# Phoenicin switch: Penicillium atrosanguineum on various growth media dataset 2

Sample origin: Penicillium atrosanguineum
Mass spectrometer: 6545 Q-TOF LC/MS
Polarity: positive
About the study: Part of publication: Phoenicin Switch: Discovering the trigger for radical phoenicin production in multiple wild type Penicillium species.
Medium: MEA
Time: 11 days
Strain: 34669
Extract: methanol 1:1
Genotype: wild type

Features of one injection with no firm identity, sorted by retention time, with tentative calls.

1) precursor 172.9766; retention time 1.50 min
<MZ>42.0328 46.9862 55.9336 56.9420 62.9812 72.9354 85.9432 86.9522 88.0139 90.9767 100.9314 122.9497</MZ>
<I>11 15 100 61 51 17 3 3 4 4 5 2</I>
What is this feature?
Reads as inorganic or metal-containing ion. (p = 0.80)

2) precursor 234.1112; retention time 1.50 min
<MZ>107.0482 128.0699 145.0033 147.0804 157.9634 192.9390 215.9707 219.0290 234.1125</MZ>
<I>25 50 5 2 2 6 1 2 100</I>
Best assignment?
Likely formula C13H15NO3 ([M+H]+, ion C13H16NO3+). (p = 0.83).
Peak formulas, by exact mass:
- m/z 234.1125 precursor
- m/z 128.0699 C6H10NO2+
- m/z 107.0482 C7H7O+

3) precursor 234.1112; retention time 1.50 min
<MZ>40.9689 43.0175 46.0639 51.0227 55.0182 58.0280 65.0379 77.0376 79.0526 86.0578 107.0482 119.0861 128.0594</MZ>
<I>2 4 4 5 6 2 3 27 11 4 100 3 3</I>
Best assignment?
Tentative composition C13H16NO3+. This scan alone may not settle the call. (p = 0.76).
Peak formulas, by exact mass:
- m/z 107.0482 C7H7O+
- m/z 79.0526 C6H7+
- m/z 77.0376 C6H5+
- m/z 55.0182 C3H3O+
- m/z 51.0227 C4H3+
- m/z 46.0639 C2H8N+

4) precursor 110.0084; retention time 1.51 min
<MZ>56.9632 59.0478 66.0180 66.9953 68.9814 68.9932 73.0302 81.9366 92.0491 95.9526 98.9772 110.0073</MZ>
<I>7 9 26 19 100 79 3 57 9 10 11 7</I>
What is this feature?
Tentative composition CH4NO5+. Much of the strong signal is not assigned to this ion.

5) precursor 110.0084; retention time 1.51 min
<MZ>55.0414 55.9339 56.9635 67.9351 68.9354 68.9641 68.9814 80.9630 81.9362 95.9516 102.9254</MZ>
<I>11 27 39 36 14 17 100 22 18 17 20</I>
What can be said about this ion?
Reads as inorganic or metal-containing ion. This scan alone may not settle the call. (p = 0.77)

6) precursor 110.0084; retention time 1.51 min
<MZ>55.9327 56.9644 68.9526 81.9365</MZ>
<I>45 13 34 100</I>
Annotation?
Reads as inorganic or metal-containing ion. This scan alone may not settle the call. (p = 0.78)

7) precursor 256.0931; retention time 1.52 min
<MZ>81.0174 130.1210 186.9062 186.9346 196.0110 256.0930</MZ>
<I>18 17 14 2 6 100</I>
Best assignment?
Tentative composition C13H15NNaO3+. This ion alone may not settle the call.

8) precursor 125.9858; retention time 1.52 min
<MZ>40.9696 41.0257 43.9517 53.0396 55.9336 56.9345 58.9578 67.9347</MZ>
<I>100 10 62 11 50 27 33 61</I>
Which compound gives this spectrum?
Reads as inorganic or metal-containing ion. (p = 0.80)

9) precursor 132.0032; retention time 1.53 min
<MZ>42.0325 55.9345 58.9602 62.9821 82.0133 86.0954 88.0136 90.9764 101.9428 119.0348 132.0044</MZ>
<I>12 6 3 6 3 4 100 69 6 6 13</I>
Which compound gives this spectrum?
Reads as salt cluster ion (C3H4NO2Na2+). This scan alone may not settle the call. (p = 0.95)

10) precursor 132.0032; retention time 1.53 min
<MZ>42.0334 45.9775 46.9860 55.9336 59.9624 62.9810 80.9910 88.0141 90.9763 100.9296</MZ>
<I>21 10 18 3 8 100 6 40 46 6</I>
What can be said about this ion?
Reads as inorganic or metal-containing ion. (p = 0.80)

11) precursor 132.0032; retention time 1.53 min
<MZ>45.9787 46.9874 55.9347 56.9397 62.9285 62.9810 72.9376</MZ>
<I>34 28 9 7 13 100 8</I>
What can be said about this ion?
Reads as inorganic or metal-containing ion. (p = 0.80)

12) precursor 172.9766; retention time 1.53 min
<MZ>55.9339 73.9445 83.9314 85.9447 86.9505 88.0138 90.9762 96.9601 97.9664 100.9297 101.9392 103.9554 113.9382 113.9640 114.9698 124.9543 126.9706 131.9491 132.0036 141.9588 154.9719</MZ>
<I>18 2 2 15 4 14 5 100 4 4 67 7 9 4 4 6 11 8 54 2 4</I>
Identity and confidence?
Reads as inorganic or metal-containing ion. (p = 0.80)

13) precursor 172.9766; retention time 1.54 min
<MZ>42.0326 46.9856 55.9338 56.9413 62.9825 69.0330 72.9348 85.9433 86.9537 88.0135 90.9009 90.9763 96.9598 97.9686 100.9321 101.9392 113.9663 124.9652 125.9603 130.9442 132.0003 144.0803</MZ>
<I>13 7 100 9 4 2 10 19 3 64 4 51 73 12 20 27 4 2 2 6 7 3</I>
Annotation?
Reads as inorganic or metal-containing ion. (p = 0.80)

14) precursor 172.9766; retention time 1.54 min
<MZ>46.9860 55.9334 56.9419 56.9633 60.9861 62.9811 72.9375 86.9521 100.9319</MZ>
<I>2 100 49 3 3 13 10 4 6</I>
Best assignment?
Reads as inorganic or metal-containing ion. (p = 0.80)

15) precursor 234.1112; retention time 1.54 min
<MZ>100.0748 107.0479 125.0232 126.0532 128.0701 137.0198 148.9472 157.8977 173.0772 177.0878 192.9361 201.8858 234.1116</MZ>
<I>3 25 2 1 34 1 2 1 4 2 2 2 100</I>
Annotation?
Likely formula C13H15NO3 ([M+H]+, ion C13H16NO3+). (p = 0.82).
Peak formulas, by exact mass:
- m/z 234.1116 precursor
- m/z 128.0701 C6H10NO2+
- m/z 125.0232 C6H5O3+
- m/z 107.0479 C7H7O+
- m/z 100.0748 C5H10NO+

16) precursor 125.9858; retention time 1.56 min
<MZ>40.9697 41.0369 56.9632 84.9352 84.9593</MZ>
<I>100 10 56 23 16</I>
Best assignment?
Reads as inorganic or metal-containing ion. This scan alone may not settle the call. (p = 0.76)

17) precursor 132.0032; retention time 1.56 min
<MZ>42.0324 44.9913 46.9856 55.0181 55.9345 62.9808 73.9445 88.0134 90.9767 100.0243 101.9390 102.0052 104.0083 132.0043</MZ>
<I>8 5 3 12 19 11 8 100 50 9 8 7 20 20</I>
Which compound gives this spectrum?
Reads as salt cluster ion (C3H4NO2Na2+). This scan alone may not settle the call. (p = 0.95)

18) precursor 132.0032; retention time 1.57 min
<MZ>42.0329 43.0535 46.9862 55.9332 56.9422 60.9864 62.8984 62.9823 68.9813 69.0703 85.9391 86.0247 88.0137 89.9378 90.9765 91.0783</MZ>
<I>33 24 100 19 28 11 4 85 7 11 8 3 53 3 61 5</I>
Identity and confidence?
Reads as inorganic or metal-containing ion. (p = 0.80)

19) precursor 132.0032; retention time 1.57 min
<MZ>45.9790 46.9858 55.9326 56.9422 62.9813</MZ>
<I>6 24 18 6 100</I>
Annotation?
Reads as inorganic or metal-containing ion. (p = 0.80)
